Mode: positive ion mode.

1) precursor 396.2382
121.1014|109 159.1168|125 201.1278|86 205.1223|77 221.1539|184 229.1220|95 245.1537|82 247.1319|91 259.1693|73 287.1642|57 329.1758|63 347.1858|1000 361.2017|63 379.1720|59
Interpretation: Low-mass fragments fit 159.1168 C12H15+, 121.1014 C9H13+. Formula: undetermined. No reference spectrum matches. Retention 8.6 min.

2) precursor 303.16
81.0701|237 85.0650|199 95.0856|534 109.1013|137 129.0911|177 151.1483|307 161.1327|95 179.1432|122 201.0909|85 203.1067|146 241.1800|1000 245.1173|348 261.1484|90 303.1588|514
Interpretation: Low-mass fragments fit 151.1483 C11H19+, 95.0856 C7H11+, 81.0701 C6H9+. Formula: undetermined. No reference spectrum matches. Retention 8.8 min.

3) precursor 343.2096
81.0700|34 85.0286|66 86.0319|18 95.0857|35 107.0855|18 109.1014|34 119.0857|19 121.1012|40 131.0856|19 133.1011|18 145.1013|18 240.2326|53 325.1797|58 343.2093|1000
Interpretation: Low-mass fragments fit 121.1012 C9H13+, 95.0857 C7H11+, 85.0286 C4H5O2+. Formula: undetermined. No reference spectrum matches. Retention 8.8 min.

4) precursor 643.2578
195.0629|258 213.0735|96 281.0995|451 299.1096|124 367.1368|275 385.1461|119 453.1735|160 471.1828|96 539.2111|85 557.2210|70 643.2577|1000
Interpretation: Formula: undetermined. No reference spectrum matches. Retention 8.8 min.

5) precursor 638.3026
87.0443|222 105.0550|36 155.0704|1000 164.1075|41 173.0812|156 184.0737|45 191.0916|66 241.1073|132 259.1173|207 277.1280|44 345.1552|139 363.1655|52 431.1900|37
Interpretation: Low-mass fragments fit 155.0704 C8H11O3+, 87.0443 C4H7O2+. Formula: undetermined. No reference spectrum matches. Retention 8.8 min.

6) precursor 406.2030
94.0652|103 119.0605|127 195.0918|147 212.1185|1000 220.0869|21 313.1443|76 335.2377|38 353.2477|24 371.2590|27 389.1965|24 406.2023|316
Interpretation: Low-mass fragments fit 119.0605 C7H7N2+, 94.0652 C6H8N+. Formula: undetermined. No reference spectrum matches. Retention 8.9 min.

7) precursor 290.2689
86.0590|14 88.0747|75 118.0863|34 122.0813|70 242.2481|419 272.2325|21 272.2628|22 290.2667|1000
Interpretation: Low-mass fragments fit 122.0813 C4H12NO3+, 118.0863 C5H12NO2+. Formula: undetermined. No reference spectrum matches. Retention 8.9 min.

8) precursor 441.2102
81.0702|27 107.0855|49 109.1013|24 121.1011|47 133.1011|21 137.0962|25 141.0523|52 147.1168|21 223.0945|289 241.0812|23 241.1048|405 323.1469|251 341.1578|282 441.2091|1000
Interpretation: Low-mass fragments fit 121.1011 C9H13+, 107.0855 C8H11+, 81.0702 C6H9+. Formula: undetermined. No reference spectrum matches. Retention 8.9 min.

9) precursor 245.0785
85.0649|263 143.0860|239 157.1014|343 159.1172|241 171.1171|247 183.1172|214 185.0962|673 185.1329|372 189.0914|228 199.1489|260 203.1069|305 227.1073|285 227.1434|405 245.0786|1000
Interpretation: Low-mass fragments fit 143.0860 C11H11+, 85.0649 C5H9O+. Formula: undetermined. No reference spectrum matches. Retention 9.0 min.

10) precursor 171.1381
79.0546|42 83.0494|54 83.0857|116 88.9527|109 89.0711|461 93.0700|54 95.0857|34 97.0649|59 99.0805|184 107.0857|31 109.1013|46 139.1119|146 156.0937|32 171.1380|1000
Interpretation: Low-mass fragments fit 139.1119 C9H15O+, 99.0805 C6H11O+, 83.0857 C6H11+. Formula: undetermined. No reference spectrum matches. Retention 9.1 min.

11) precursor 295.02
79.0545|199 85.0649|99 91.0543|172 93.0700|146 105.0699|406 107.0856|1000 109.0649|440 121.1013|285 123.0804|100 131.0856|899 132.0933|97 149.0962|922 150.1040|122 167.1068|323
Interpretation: Low-mass fragments fit 109.0649 C7H9O+, 91.0543 C7H7+, 79.0545 C6H7+. Often a marker: 91.0543 (benzyl or tropylium); isomers are possible. Formula: undetermined. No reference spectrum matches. Retention 9.1 min.

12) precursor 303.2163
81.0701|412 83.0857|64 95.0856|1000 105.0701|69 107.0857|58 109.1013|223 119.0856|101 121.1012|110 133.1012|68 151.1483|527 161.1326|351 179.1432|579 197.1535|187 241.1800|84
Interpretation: Low-mass fragments fit 151.1483 C11H19+, 95.0856 C7H11+, 81.0701 C6H9+. Formula: undetermined. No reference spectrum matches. Retention 9.2 min.

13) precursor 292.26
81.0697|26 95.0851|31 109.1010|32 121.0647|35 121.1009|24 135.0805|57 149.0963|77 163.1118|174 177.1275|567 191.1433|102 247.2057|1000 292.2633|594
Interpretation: Formula: undetermined. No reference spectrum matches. Retention 9.2 min.

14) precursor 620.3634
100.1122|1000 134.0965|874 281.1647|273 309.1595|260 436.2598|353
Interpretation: Low-mass fragments fit 134.0965 C9H12N+, 100.1122 C6H14N+. Formula: undetermined. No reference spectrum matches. Retention 9.2 min.

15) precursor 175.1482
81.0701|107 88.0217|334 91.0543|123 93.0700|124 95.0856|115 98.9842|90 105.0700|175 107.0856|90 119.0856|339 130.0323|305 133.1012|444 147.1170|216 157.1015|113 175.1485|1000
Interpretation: Low-mass fragments fit 147.1170 C11H15+, 133.1012 C10H13+, 119.0856 C9H11+. Formula: undetermined. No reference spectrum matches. Retention 9.3 min.

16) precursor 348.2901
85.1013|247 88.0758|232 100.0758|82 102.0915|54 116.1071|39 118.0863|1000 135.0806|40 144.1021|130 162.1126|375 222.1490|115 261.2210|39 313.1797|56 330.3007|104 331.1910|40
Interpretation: Low-mass fragments fit 118.0863 C5H12NO2+, 88.0758 C4H10NO+, 85.1013 C6H13+. Formula: undetermined. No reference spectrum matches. Retention 9.4 min.

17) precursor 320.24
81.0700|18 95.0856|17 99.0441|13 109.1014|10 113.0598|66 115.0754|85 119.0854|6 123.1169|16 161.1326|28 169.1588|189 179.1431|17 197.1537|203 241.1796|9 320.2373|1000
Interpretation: Low-mass fragments fit 161.1326 C12H17+, 115.0754 C6H11O2+, 113.0598 C6H9O2+. Formula: undetermined. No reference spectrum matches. Retention 9.5 min.

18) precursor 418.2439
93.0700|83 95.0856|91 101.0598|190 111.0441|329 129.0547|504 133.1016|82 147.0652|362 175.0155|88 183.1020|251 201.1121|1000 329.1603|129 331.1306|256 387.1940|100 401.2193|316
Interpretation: Low-mass fragments fit 147.0652 C6H11O4+, 129.0547 C6H9O3+, 111.0441 C6H7O2+. Formula: undetermined. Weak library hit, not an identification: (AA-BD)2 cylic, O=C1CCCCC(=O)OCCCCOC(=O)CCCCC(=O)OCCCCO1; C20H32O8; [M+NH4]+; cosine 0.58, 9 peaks. Retention 9.5 min.

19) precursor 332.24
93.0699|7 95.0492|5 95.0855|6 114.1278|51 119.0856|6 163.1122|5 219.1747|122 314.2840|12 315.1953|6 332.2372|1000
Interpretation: Low-mass fragments fit 114.1278 C7H16N+, 95.0855 C7H11+, 93.0699 C7H9+. Formula: undetermined. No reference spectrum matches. Retention 9.6 min.

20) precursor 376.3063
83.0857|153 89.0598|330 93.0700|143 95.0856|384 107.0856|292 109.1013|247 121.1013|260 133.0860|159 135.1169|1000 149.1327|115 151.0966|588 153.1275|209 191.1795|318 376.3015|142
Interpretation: Low-mass fragments fit 151.0966 C6H15O4+, 135.1169 C10H15+, 95.0856 C7H11+. Formula: undetermined. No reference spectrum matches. Retention 9.7 min.

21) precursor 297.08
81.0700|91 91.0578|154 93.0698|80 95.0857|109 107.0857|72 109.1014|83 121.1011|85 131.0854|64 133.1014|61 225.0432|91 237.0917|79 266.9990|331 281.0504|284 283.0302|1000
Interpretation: Low-mass fragments fit 121.1011 C9H13+, 95.0857 C7H11+, 81.0700 C6H9+. Formula: undetermined. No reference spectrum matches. Retention 9.9 min.

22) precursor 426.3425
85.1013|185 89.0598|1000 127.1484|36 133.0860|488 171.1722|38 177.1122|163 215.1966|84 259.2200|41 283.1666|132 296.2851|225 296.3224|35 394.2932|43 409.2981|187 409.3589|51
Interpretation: Low-mass fragments fit 133.0860 C6H13O3+, 89.0598 C4H9O2+, 85.1013 C6H13+. Often a marker: 133.0860 (polyethylene glycol unit), 89.0598 (polyethylene glycol unit); isomers are possible. Formula: undetermined. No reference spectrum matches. Retention 10.0 min.

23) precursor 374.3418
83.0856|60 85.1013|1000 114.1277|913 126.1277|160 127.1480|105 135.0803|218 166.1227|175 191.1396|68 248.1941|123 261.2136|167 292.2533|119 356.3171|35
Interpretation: Low-mass fragments fit 135.0803 C9H11O+, 114.1277 C7H16N+, 85.1013 C6H13+. Formula: undetermined. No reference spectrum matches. Retention 10.0 min.

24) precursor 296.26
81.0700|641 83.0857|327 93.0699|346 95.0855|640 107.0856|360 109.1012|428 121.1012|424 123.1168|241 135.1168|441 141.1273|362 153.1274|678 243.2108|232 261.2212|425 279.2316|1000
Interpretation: Low-mass fragments fit 153.1274 C10H17O+, 95.0855 C7H11+, 81.0700 C6H9+. Formula: undetermined. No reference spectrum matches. Retention 10.3 min.

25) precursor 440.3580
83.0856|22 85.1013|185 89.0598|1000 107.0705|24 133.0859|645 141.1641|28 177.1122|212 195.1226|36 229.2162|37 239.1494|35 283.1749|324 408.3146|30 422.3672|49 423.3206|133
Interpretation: Low-mass fragments fit 133.0859 C6H13O3+, 89.0598 C4H9O2+, 85.1013 C6H13+. Often a marker: 133.0859 (polyethylene glycol unit), 89.0598 (polyethylene glycol unit); isomers are possible. Formula: undetermined. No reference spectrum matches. Retention 10.3 min.

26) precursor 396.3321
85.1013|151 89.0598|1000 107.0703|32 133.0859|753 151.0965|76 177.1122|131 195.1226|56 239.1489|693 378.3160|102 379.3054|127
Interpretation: Low-mass fragments fit 133.0859 C6H13O3+, 89.0598 C4H9O2+, 85.1013 C6H13+. Often a marker: 133.0859 (polyethylene glycol unit), 89.0598 (polyethylene glycol unit); isomers are possible. Formula: undetermined. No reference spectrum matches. Retention 10.3 min.

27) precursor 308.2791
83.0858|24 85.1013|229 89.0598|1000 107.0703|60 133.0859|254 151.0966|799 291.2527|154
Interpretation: Low-mass fragments fit 151.0966 C6H15O4+, 89.0598 C4H9O2+, 85.1013 C6H13+. Often a marker: 89.0598 (polyethylene glycol unit); isomers are possible. Formula: undetermined. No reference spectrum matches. Retention 10.3 min.

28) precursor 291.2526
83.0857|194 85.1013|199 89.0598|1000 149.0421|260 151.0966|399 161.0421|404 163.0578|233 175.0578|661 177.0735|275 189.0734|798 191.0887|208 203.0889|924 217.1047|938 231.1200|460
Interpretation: Low-mass fragments fit 151.0966 C6H15O4+, 89.0598 C4H9O2+, 85.1013 C6H13+. Often a marker: 89.0598 (polyethylene glycol unit); isomers are possible. Formula: undetermined. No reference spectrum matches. Retention 10.4 min.

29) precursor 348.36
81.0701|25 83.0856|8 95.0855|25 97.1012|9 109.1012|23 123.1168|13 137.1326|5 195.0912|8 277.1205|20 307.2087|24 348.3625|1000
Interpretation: Low-mass fragments fit 109.1012 C8H13+, 95.0855 C7H11+, 81.0701 C6H9+. Formula: undetermined. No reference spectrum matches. Retention 10.5 min.

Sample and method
Source given for the study: environmental samples
MS platform: Q Exactive
Setting: coral reef, Moorea
Material: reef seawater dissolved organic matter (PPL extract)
Extract: solid-phase extraction (PPL)
Title: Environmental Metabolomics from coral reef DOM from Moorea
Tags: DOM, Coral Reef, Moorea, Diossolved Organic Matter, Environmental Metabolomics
